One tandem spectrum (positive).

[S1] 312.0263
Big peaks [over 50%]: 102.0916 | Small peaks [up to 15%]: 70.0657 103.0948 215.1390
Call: Low-mass fragments fit 102.0916 C5H12NO+, 70.0657 C4H8N+. Retention 6.1 min. Energy setting: 30.

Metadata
Sample origin: Mus musculus
Instrument: Thermo Q Exactive Orbitrap
Sample: material: kidney; strain: C57BL/6; time: day 21 after surgery; treatment: unilateral ischemia-reperfusion (UIR); method: positive mode; chromatography: Reversed phase; ACQUITY UPLC® HSS T3 column
Project: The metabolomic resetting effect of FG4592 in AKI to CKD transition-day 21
